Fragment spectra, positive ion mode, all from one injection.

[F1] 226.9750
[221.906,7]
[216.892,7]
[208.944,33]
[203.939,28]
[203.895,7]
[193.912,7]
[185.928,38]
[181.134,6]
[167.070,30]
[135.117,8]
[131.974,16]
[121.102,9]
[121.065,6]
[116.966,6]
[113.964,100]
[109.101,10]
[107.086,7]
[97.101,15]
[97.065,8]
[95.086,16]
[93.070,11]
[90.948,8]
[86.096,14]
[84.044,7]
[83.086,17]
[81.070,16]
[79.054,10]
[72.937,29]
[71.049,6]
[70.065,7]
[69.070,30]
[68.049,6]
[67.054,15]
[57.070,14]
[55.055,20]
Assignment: Reads as inorganic or metal-containing ion. A better scan would help confirm this. tR 0.2 min.

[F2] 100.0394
[100.039,68] C4H6NO2+ precursor
[98.007,5]
[89.002,19]
[88.004,15]
[83.085,7]
[83.049,17]
[83.013,20] C4H3O2+ loss of NH3
[82.065,39]
[82.029,24] C4H4NO+ loss of H2O
[72.081,48]
[72.044,90] C3H6NO+ loss of CO
[58.066,17]
[58.029,7] C2H4NO+ loss of C2H2O
[57.070,14]
[56.050,100] C3H6N+ loss of CO2
[55.055,46]
[55.018,25] C3H3O+ loss of CH3NO
[54.034,11] C3H4N+ loss of CH2O2
Assignment: Ion C4H6NO2+, likely [M+H]+ of C4H5NO2; structure open. tR 0.2 min.
Chance of each structure for C4H5NO2 [M+H]+: 0.38 5-iminooxolan-2-one, N=C1CCC(=O)O1 | 0.17 Succinimide, O=C1CCC(=O)N1 | 0.05 tetramic acid, O=C1CC(O)=CN1 | 0.40 something else

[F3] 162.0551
[162.055,100] C9H8NO2+ precursor
[144.045,14] C9H6NO+ loss of H2O
[138.986,10]
[134.060,21] C8H8NO+ loss of CO
[133.975,1]
[132.967,2]
[130.050,1]
[118.065,1] C8H8N+ loss of CO2
[117.980,4]
[116.972,12]
[116.071,2]
[116.050,16] C8H6N+ loss of CH2O2
[115.970,5]
[115.964,3]
[114.956,8]
[113.964,1]
[107.049,2] C7H7O+ loss of C2HNO
[106.065,5] C7H8N+ loss of C2O2
[98.961,3]
[97.960,2]
[91.054,2] C7H7+ loss of C2HNO2
[89.039,1] C7H5+ loss of C2H3NO2
[84.044,4]
[79.949,6]
[79.054,2] C6H7+ loss of C3HNO2
[75.945,1]
[72.937,1]
[58.943,2]
[57.935,1]
[56.050,1]
[55.935,1]
Assignment: Ion C9H8NO2+, likely [M+H]+ of C9H7NO2; structure open. A better scan would help confirm this. tR 0.2 min.
Chance of each structure for C9H7NO2 [M+H]+: 0.10 7-Methylisatin, Cc1cccc2c1NC(=O)C2=O | 0.09 Quinoline-4,8-diol, Oc1ccnc2c(O)cccc12 | 0.07 4,6-Dihydroxyquinoline, O=c1cc[nH]c2ccc(O)cc12 | 0.74 something else

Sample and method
Organism: Mus musculus
Acquired on: Q Exactive
Preparation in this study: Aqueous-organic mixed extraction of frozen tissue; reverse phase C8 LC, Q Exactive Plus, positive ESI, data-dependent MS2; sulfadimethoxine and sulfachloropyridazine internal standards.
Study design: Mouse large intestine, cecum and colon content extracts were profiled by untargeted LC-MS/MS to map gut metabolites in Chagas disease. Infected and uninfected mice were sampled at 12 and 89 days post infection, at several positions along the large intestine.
Time: 12 days post infection
Setting: 5 cm from anus
Material: large intestine tissue
Treatment: Trypanosoma cruzi infection
Health: Chagas disease
Method: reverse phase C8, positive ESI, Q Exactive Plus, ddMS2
Title: Mice GIMap Large-Intestine Positive
